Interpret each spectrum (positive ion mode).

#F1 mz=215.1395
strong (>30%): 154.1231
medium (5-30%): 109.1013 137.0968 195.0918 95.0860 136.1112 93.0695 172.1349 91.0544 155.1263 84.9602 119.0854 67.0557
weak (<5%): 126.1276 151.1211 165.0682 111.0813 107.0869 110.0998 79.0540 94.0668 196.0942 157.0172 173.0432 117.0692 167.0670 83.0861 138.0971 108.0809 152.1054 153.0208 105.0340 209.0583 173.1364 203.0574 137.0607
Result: Best ion formula, uncertain: C10H19N2O3+. (p = 0.63). Observed at 175 s.
Possible structures for C10H18N2O3 [M+H]+ (probability): 2-[1-[(carbamoylamino)methyl]cyclohexyl]acetic acid, NC(=O)NCC1(CC(=O)O)CCCCC1 (0.23) | other (0.77)
Assigned peaks: 67.0557: C5H7+ | 91.0544: C7H7+ | 93.0695: C7H9+ | 95.0860: C7H11+ | 109.1013: C8H13+ | 119.0854: C9H11+ | 126.1276: C8H16N+ | 136.1112: C9H14N+ | 137.0968: C9H13O+ | 154.1231: C9H16NO+ | 172.1349: C9H18NO2+

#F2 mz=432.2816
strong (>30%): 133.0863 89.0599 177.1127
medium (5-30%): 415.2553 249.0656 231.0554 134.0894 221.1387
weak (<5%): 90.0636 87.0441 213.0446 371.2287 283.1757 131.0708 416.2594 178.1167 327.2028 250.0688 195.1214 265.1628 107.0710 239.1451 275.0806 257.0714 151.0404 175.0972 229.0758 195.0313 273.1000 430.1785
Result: Likely Nonaethylene glycol, OCCOCCOCCOCCOCCOCCOCCOCCOCCO (C18H38O10, [M+NH4]+). Class: Organooxygen compounds. (p = 0.86). Observed at 178 s.
Possible structures for C18H38O10 [M+NH4]+ (probability): Nonaethylene glycol, OCCOCCOCCOCCOCCOCCOCCOCCOCCO (0.86) | other (0.14)
Assigned peaks: 87.0441: C4H7O2+ | 89.0599: C4H9O2+ | 133.0863: C6H13O3+ | 177.1127: C8H17O4+ | 221.1387: C10H21O5+ | 415.2553: C18H39O10+

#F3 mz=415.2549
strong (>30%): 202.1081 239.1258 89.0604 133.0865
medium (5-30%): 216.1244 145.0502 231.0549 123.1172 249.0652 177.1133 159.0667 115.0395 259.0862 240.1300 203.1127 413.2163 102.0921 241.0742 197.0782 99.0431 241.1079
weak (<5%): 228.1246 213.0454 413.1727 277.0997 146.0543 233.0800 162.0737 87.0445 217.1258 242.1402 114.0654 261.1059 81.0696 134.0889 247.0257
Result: Best ion formula, uncertain: C18H39O10+. Much of the strong signal is not assigned to this ion. Observed at 178 s.

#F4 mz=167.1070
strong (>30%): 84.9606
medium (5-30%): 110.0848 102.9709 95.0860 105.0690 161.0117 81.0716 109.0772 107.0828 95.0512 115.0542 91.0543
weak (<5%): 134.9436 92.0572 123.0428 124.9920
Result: Best ion formula, uncertain: C10H15O2+. This scan alone may not settle the call. Much of the strong signal is not assigned to this ion. Observed at 183 s.

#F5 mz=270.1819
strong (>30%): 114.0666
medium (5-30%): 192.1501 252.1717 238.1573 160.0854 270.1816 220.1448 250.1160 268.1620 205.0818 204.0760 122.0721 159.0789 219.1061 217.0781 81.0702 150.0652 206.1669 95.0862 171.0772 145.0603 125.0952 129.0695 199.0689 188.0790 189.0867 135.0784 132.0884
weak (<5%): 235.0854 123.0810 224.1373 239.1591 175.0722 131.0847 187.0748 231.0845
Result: Precursor loses H2O to 252.1717, CH4O to 238.1573. Formula candidates: C13H24N3O3+ (71% of fragment height). Top candidate: [M+H]+ of C13H23N3O3. Under C13H24N3O3+: peaks explained: 252.1717 C13H22N3O2+, 238.1573 C12H20N3O2+, 224.1373 C11H18N3O2+, 220.1448 C12H18N3O+, 206.1669 C12H20N3+, 192.1501 C11H18N3+, 171.0772 C7H11N2O3+, 159.0789 C11H11O+, 145.0603 C5H9N2O3+, 135.0784 C4H11N2O3+, 131.0847 C10H11+, 129.0695 C10H9+, 125.0952 C8H13O+, 123.0810 C8H11O+, 122.0721 C6H8N3+, 114.0666 C4H8N3O+, 95.0862 C7H11+, 81.0702 C6H9+. Observed at 185 s.

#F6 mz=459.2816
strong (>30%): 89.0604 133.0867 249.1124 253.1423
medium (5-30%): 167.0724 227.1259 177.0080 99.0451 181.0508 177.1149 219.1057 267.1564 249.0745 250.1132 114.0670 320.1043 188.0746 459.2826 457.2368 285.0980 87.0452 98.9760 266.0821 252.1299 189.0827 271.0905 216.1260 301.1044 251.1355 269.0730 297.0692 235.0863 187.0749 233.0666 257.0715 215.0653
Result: Likely decaethylene glycol, OCCOCCOCCOCCOCCOCCOCCOCCOCCOCCO (C20H42O11, [M+H]+). (p = 0.79). Observed at 186 s.
Possible structures for C20H42O11 [M+H]+ (probability): decaethylene glycol, OCCOCCOCCOCCOCCOCCOCCOCCOCCOCCO (0.79) | other (0.21)
Assigned peaks: 87.0452: C4H7O2+ | 89.0604: C4H9O2+ | 99.0451: C5H7O2+ | 133.0867: C6H13O3+ | 167.0724: C9H11O3+ | 181.0508: C9H9O4+ | 187.0749: C12H11O2+ | 227.1259: C12H19O4+ | 233.0666: C9H13O7+ | 249.1124: C14H17O4+ | 459.2826: C20H43O11+ (precursor)

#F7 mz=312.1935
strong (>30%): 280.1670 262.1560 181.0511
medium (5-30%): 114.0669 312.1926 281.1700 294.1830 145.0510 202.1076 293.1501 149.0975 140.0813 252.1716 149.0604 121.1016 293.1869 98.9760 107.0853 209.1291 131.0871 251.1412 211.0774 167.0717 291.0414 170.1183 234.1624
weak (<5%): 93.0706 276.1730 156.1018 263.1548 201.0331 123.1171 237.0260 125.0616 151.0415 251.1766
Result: Best ion formula, uncertain: C15H26N3O4+. (p = 0.53). Observed at 188 s.
Assigned peaks: 93.0706: C7H9+ | 107.0853: C8H11+ | 114.0669: C4H8N3O+ | 121.1016: C9H13+ | 123.1171: C9H15+ | 131.0871: C10H11+ | 140.0813: C6H10N3O+ | 145.0510: C6H9O4+ | 149.0604: C9H9O2+ | 149.0975: C10H13O+ | 156.1018: C8H14NO2+ | 167.0717: C9H11O3+ | 170.1183: C9H16NO2+ | 181.0511: C9H9O4+ | 202.1076: C9H16NO4+ | 209.1291: C11H17N2O2+ | 234.1624: C13H20N3O+ | 251.1412: C13H19N2O3+ | 252.1716: C13H22N3O2+ | 262.1560: C14H20N3O2+ | 276.1730: C15H22N3O2+ | 280.1670: C14H22N3O3+ | 294.1830: C15H24N3O3+ | 312.1926: C15H26N3O4+ (precursor)

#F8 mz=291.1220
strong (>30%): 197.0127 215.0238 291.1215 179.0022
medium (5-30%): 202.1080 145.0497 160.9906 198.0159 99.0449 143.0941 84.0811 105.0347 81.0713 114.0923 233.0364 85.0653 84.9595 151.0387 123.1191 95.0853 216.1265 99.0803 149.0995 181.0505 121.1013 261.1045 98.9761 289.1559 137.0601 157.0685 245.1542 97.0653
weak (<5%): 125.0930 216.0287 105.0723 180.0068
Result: Fragments with one fitting formula: 84.0811 C5H10N+, 81.0713 C6H9+. Observed at 189 s.

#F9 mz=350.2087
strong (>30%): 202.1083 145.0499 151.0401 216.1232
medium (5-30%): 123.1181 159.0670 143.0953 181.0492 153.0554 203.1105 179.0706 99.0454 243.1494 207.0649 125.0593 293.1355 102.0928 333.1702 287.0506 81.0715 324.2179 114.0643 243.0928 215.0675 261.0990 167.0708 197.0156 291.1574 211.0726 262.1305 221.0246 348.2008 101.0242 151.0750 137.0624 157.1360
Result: Fragments with one fitting formula: 123.1181 C9H15+, 81.0715 C6H9+. Formula candidates: C16H33NO5P+ (88% of fragment height); C18H28N3O4+ (92% of fragment height). Observed at 192 s.

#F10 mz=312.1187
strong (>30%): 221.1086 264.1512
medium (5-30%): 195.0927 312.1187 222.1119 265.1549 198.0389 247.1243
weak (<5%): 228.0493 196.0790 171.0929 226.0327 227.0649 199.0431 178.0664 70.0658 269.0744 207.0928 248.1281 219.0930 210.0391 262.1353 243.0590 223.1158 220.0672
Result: Likely 6-piperazin-1-ylbenzo[b][1,4]benzothiazepine 11-oxide, O=S1c2ccccc2N=C(N2CCNCC2)c2ccccc21 (C17H17N3OS, [M+H]+). Class: Benzothiazepines. (p = 0.76). Observed at 200 s.
Possible structures for C17H17N3OS [M+H]+ (probability): 6-piperazin-1-ylbenzo[b][1,4]benzothiazepine 11-oxide, O=S1c2ccccc2N=C(N2CCNCC2)c2ccccc21 (0.76) | other (0.24)
Assigned peaks: 195.0927: C13H11N2+ | 198.0389: C12H8NS+ | 228.0493: C13H10NOS+ | 247.1243: C17H15N2+ | 264.1512: C17H18N3+ | 312.1187: C17H18N3OS+ (precursor)

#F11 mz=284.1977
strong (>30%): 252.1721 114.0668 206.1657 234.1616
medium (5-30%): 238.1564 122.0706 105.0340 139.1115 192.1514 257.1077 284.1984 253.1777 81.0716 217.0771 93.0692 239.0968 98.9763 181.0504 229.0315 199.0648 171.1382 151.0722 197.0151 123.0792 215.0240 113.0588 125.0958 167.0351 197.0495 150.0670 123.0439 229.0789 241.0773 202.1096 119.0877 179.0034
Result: Likely formula C14H25N3O3 ([M+H]+, ion C14H26N3O3+). This scan alone may not settle the call. (p = 0.90). Observed at 201 s.
Assigned peaks: 81.0716: C6H9+ | 93.0692: C7H9+ | 105.0340: C7H5O+ | 113.0588: C6H9O2+ | 114.0668: C4H8N3O+ | 119.0877: C9H11+ | 122.0706: C6H8N3+ | 123.0439: C7H7O2+ | 125.0958: C8H13O+ | 139.1115: C9H15O+ | 150.0670: C7H8N3O+ | 171.1382: C10H19O2+ | 206.1657: C12H20N3+ | 234.1616: C13H20N3O+ | 238.1564: C12H20N3O2+ | 252.1721: C13H22N3O2+ | 284.1984: C14H26N3O3+ (precursor)

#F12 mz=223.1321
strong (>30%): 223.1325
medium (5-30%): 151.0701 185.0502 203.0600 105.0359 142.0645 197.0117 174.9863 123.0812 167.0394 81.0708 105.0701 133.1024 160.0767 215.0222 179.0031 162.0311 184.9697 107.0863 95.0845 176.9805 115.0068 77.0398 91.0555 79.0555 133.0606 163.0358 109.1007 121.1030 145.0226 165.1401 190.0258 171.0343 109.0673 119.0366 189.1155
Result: The ion is C13H19O3+. May be an in-source fragment. Observed at 202 s.

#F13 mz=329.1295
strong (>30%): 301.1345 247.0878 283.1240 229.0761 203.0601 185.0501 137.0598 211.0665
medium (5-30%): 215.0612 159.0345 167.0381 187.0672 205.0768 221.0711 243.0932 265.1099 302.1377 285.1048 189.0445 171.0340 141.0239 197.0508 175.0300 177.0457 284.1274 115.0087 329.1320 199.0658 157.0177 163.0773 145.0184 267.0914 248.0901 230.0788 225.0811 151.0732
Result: Reads as metal adduct ion. This scan alone may not settle the call. (p = 0.71). Observed at 205 s.

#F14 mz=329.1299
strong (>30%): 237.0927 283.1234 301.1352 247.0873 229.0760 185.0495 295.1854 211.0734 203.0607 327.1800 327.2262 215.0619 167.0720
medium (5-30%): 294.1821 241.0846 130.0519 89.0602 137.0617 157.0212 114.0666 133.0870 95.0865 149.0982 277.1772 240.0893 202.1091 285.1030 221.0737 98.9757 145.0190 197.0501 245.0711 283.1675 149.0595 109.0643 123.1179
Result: Precursor loses CO to 301.1352, CH2O2 to 283.1234. Fragments with one fitting formula: 123.1179 C9H15+, 95.0865 C7H11+, 89.0602 C4H9O2+. Often a marker: 89.0602 (polyethylene glycol unit); isomers are possible. Observed at 206 s.

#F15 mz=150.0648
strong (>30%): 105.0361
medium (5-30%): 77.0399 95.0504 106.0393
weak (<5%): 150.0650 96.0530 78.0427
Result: Best ion formula, uncertain: C7H8N3O+. This scan alone may not settle the call. Much of the strong signal is not assigned to this ion. Observed at 220 s.

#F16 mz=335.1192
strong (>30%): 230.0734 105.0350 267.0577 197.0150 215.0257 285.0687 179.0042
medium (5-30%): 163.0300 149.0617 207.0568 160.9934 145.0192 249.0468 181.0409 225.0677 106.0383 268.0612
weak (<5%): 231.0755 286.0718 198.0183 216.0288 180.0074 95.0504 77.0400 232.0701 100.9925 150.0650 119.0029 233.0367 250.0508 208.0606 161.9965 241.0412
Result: Reads as metal adduct ion. (p = 0.66). Observed at 222 s.

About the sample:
Organism: Homo sapiens
Acquired on: impact
Clinical group: healthy
Material: feces
Method: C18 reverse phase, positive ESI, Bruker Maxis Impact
Extract: methanol-water (1:1)
Data set: SEED Grants - - Fecal
Accession: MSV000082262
